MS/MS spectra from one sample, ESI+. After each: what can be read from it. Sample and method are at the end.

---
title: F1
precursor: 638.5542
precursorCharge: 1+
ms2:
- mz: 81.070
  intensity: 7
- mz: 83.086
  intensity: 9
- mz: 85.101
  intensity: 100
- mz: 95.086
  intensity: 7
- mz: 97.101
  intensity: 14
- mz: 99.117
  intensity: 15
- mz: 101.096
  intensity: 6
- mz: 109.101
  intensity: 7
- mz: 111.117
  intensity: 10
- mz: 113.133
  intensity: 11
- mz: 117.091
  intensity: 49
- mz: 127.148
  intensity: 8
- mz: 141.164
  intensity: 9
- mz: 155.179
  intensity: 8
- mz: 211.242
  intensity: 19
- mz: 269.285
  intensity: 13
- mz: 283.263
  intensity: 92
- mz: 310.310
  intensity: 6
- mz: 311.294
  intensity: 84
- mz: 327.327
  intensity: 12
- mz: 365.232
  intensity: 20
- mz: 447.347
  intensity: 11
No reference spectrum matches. No formula scored well. Low-mass fragments fit 155.179 C11H23+, 141.164 C10H21+, 127.148 C9H19+, 113.133 C8H17+, 111.117 C8H15+, 109.101 C8H13+, 99.117 C7H15+, 97.101 C7H13+, 95.086 C7H11+, 85.101 C6H13+, 83.086 C6H11+, 81.070 C6H9+. Eluted at 410 s.

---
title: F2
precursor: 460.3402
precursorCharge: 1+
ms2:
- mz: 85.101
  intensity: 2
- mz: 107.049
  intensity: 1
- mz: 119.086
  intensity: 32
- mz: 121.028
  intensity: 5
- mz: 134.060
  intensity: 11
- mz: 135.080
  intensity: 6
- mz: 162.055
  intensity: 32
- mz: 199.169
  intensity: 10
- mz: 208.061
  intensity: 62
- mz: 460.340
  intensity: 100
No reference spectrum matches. Ranked ion formulas (unconfirmed): C28H46NO4+, score 0.43. Low-mass fragments fit 119.086 C9H11+. Eluted at 411 s.

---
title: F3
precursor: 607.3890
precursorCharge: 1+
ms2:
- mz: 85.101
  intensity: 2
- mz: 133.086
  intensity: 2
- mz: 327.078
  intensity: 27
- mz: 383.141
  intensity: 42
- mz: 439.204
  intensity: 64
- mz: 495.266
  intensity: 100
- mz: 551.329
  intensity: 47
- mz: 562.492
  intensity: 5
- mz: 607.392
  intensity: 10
C38H56O4P+; most likely C38H55O4P as [M+H]+. No structure assigned. Estimated probability 0.86. Eluted at 412 s.
Fragment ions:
  327.078: C18H16O4P+
  383.141: C22H24O4P+
  439.204: C26H32O4P+
  495.266: C30H40O4P+
  551.329: C34H48O4P+ (loss of C4H8)
  607.392: C38H56O4P+ (precursor)
Structure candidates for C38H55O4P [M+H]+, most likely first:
  CC(C)(C)c1ccc(OP(=O)(Oc2ccc(C(C)(C)C)cc2C(C)(C)C)Oc2ccc(C(C)(C)C)cc2C(C)(C)C)cc1 (in silico): 0.16
  (2-tert-butylphenyl) bis(2,4-ditert-butylphenyl) phosphate, CC(C)(C)c1ccc(OP(=O)(Oc2ccccc2C(C)(C)C)Oc2ccc(C(C)(C)C)cc2C(C)(C)C)c(C(C)(C)C)c1: 0.04
  none of these: 0.80

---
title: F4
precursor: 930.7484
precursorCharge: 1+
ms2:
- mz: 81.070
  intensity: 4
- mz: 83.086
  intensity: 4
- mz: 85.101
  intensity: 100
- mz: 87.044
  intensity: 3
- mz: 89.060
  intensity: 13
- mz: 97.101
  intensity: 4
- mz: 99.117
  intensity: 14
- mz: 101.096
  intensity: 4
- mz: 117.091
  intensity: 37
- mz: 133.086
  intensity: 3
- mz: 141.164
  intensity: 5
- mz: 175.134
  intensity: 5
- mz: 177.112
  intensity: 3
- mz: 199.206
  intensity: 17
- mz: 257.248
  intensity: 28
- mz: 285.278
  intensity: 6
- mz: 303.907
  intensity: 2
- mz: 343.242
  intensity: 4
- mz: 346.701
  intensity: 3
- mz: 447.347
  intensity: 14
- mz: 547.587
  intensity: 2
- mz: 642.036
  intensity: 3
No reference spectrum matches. No formula scored well. Low-mass fragments fit 99.117 C7H15+, 89.060 C4H9O2+, 85.101 C6H13+. Eluted at 414 s.

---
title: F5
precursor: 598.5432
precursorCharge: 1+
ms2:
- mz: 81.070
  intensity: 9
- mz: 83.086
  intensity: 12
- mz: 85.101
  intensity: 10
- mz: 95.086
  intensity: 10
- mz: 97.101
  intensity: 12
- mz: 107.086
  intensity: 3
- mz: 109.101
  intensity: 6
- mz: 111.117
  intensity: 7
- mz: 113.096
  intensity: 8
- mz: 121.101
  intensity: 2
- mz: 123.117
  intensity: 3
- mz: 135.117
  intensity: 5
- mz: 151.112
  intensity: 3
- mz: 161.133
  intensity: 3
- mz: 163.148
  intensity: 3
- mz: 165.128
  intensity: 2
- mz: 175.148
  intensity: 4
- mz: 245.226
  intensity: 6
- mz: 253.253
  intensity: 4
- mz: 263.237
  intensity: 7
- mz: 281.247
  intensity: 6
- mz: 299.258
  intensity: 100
C36H72NO5+; most likely C36H68O5 as [M+NH4]+. No structure assigned. Estimated probability 0.87. Eluted at 416 s.
Fragment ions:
  81.070: C6H9+
  83.086: C6H11+
  85.101: C6H13+
  95.086: C7H11+
  97.101: C7H13+
  109.101: C8H13+
  111.117: C8H15+
  113.096: C7H13O+
  135.117: C10H15+
  245.226: C18H29+
  263.237: C18H31O+
  281.247: C18H33O2+
  299.258: C18H35O3+

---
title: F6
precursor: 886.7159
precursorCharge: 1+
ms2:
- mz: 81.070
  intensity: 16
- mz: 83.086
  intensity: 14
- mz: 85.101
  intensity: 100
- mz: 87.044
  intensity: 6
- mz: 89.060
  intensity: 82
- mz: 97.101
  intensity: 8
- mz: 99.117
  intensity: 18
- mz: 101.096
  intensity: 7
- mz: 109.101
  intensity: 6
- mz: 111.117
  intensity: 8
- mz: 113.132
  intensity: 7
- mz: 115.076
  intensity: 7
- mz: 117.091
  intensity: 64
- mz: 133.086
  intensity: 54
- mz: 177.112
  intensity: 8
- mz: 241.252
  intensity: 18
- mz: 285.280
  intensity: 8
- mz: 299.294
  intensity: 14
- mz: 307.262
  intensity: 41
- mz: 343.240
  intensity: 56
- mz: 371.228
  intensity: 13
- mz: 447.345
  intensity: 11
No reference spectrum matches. No formula scored well. Low-mass fragments fit 113.132 C8H17+, 111.117 C8H15+, 109.101 C8H13+, 99.117 C7H15+, 97.101 C7H13+, 89.060 C4H9O2+, 87.044 C4H7O2+, 85.101 C6H13+, 83.086 C6H11+, 81.070 C6H9+. Often a marker: 89.060 (polyethylene glycol unit); isomers are possible. Eluted at 421 s.

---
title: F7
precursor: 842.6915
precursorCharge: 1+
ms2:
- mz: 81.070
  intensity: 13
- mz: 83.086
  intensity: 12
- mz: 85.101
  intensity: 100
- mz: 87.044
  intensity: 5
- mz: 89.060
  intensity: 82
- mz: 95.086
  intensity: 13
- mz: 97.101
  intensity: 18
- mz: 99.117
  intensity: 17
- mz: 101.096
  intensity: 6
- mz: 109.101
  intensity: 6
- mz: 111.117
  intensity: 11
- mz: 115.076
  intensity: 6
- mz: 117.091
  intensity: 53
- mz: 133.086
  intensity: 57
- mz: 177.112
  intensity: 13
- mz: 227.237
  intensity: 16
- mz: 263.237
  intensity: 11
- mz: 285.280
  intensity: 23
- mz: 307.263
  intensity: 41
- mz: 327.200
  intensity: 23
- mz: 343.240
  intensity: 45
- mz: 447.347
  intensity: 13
Best ion formula, uncertain: C45H96NO12+. Estimated probability 0.55. Eluted at 421 s.
Fragment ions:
  81.070: C6H9+
  83.086: C6H11+
  85.101: C6H13+
  87.044: C4H7O2+
  95.086: C7H11+
  97.101: C7H13+
  99.117: C7H15+
  101.096: C6H13O+
  109.101: C8H13+
  111.117: C8H15+
  115.076: C6H11O2+
  117.091: C6H13O2+
  227.237: C15H31O+
  263.237: C18H31O+
  285.280: C18H37O2+
  307.263: C20H35O2+
  327.200: C14H31O8+
  343.240: C26H31+
  447.347: C28H47O4+
Structure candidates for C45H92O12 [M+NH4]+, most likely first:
  CCCCCCCCCCCCCOCCOCCOCCOCCOCCOCCOCCOCCOCCOCCOCCOCCCCCCCCCC: 0.15
  CCCCCCCCCCCCCCCOCCOCCOCCOCCOCCOCCOCCOCCOCCOCCOCCOCCCCCCCC: 0.11
  CCCCCCCCCCCCCCCCCCOCCOCCOCCOCCOCCOCCOCCOCCOCCOCCOCCOCCCCC: 0.03
  none of these: 0.71

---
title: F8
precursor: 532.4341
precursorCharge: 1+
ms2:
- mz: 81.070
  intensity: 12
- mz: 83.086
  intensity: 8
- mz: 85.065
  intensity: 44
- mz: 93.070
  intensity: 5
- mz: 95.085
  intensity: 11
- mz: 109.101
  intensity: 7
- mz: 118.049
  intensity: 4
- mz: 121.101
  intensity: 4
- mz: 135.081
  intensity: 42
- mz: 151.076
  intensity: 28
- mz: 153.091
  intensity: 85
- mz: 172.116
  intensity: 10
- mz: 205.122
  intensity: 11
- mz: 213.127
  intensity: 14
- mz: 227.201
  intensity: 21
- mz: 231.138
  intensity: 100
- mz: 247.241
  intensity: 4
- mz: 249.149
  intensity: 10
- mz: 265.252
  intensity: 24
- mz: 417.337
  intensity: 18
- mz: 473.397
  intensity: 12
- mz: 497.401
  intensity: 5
C33H58NO4+; most likely C33H54O4 as [M+NH4]+. No structure assigned. Estimated probability 0.85. Eluted at 421 s.
Fragment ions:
  81.070: C6H9+
  83.086: C6H11+
  85.065: C5H9O+
  93.070: C7H9+
  95.085: C7H11+
  109.101: C8H13+
  121.101: C9H13+
  135.081: C9H11O+
  151.076: C9H11O2+
  153.091: C9H13O2+
  205.122: C13H17O2+
  213.127: C15H17O+
  227.201: C14H27O2+
  231.138: C15H19O2+
  247.241: C18H31+
  249.149: C15H21O3+
  265.252: C18H33O+
  417.337: C27H45O3+
  473.397: C31H53O3+ (loss of C2H5NO)
  497.401: C33H53O3+ (loss of H2O + NH3)

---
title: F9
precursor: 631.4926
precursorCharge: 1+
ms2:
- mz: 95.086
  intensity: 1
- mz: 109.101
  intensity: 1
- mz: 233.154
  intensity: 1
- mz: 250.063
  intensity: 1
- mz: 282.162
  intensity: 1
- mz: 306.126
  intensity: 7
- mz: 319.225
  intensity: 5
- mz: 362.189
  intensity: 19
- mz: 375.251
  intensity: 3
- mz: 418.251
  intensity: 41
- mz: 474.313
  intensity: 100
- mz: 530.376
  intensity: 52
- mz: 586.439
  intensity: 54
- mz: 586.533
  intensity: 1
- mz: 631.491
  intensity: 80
Best ion formula, uncertain: C37H68NaO6+. This scan alone may not settle the call. Some main peaks are unassigned, so the spectrum may be mixed. Eluted at 422 s.

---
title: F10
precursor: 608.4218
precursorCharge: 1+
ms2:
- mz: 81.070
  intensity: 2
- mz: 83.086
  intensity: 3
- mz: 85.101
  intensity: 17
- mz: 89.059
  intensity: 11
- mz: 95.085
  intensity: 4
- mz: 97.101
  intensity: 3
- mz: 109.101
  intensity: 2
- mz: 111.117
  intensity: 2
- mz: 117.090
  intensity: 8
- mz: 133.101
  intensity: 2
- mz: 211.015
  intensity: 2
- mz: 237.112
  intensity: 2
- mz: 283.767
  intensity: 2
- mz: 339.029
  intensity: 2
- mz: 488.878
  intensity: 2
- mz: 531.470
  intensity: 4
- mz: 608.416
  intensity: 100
C36H60NNaO3P+; most likely C36H60NO3P as [M+Na]+. No structure assigned. Likely class: Benzene and substituted derivatives. This ion alone may not settle the call. Estimated probability 0.77. Eluted at 426 s.
Fragment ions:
  81.070: C6H9+
  83.086: C6H11+
  85.101: C6H13+
  95.085: C7H11+
  97.101: C7H13+
  109.101: C8H13+
  111.117: C8H15+
  133.101: C10H13+
  608.416: C36H60NNaO3P+ (precursor)

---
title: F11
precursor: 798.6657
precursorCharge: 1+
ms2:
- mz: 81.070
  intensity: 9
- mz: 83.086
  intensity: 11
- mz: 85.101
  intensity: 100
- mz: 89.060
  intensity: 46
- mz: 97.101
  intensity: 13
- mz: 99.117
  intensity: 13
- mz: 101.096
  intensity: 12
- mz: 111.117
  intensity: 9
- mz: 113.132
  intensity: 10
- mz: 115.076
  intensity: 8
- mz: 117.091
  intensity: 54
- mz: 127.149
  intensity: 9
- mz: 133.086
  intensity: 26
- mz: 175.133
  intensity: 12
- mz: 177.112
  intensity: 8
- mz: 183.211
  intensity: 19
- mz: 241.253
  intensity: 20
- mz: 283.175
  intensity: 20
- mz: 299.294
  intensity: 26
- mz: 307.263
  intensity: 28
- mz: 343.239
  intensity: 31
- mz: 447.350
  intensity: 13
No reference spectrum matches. No formula scored well. Low-mass fragments fit 127.149 C9H19+, 113.132 C8H17+, 111.117 C8H15+, 99.117 C7H15+, 97.101 C7H13+, 89.060 C4H9O2+, 85.101 C6H13+, 83.086 C6H11+, 81.070 C6H9+. Often a marker: 89.060 (polyethylene glycol unit); isomers are possible. Eluted at 427 s.

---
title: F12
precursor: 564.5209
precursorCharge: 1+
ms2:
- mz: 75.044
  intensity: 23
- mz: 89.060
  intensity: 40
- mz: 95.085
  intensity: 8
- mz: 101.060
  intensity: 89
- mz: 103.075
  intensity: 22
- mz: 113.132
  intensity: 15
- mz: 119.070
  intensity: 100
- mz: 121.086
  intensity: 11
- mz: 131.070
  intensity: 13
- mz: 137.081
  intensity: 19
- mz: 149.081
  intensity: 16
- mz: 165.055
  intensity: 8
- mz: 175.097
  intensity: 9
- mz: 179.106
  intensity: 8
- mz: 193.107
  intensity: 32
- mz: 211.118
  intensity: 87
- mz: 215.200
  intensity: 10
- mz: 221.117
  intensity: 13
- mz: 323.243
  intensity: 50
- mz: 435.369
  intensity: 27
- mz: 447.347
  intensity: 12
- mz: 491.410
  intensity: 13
Best ion formula, uncertain: C32H70NO6+. Estimated probability 0.74. Eluted at 429 s.
Fragment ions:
  75.044: C3H7O2+
  95.085: C7H11+
  101.060: C5H9O2+
  103.075: C5H11O2+
  113.132: C8H17+
  119.070: C5H11O3+
  121.086: C5H13O3+
  131.070: C6H11O3+
  137.081: C5H13O4+
  149.081: C6H13O4+
  175.097: C8H15O4+
  179.106: C11H15O2+
  193.107: C8H17O5+
  211.118: C8H19O6+
  215.200: C13H27O2+
  323.243: C16H35O6+
  435.369: C24H51O6+

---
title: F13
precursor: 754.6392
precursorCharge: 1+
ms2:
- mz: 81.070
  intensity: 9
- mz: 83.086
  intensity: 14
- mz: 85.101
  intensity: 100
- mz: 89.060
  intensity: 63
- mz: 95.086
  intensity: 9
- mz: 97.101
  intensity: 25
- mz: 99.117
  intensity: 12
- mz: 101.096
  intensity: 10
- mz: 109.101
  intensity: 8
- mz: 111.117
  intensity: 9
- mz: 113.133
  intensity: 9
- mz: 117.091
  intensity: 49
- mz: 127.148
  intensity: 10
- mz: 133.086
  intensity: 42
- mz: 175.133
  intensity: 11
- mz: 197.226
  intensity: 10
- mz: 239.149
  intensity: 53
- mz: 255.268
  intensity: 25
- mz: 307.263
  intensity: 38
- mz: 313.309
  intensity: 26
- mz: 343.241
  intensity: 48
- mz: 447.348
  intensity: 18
C41H88NO10+; most likely C41H84O10 as [M+NH4]+. No structure assigned. Estimated probability 0.81. Eluted at 431 s.
Fragment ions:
  81.070: C6H9+
  83.086: C6H11+
  85.101: C6H13+
  95.086: C7H11+
  97.101: C7H13+
  99.117: C7H15+
  101.096: C6H13O+
  109.101: C8H13+
  111.117: C8H15+
  113.133: C8H17+
  117.091: C6H13O2+
  127.148: C9H19+
  175.133: C9H19O3+
  197.226: C14H29+
  239.149: C10H23O6+
  255.268: C17H35O+
  307.263: C20H35O2+
  313.309: C20H41O2+
Structure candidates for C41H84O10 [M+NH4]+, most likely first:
  CCCCCCCCCCCCCCOCC(C)OCC(C)OCC(C)OCC(C)OCC(C)OCC(C)OCC(C)OCC(C)OCC(C)O (in silico): 0.20
  none of these: 0.80

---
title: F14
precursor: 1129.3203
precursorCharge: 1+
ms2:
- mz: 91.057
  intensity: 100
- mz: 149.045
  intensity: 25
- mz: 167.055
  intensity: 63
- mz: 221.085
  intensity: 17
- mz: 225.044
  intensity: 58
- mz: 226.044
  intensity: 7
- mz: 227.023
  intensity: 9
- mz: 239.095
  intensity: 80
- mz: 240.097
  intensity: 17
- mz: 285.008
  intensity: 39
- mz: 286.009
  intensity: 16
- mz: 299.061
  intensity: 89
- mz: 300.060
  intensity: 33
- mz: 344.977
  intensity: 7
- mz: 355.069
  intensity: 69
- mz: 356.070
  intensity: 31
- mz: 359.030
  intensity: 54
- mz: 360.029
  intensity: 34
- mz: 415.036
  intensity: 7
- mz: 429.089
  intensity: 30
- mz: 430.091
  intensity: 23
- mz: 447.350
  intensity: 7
Reads as siloxane background ion. Estimated probability 0.95. Eluted at 432 s.

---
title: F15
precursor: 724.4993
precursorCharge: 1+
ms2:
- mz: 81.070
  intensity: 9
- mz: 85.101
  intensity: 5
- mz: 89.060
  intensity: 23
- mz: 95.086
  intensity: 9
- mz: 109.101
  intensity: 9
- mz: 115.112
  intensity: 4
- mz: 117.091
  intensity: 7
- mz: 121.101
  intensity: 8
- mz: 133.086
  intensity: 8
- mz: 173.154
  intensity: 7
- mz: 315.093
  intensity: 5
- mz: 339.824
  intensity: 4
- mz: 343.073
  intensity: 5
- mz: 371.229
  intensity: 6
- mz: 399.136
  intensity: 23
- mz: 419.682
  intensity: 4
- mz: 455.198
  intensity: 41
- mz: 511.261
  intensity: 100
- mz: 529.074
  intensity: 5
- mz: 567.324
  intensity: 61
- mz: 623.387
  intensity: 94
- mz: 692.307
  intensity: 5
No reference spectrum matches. No formula scored well. Low-mass fragments fit 121.101 C9H13+, 109.101 C8H13+, 95.086 C7H11+, 89.060 C4H9O2+, 81.070 C6H9+. Often a marker: 89.060 (polyethylene glycol unit); isomers are possible. Eluted at 436 s.

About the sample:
Species: Amycolatopsis
Acquired on: Q-Exactive
Preparation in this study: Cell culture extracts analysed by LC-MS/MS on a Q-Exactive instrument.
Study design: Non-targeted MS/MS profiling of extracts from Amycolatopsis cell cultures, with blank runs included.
Method: Q-Exactive LC-MS/MS
Material: cell culture extract
Project: Amycolatopsis Extracts
Repository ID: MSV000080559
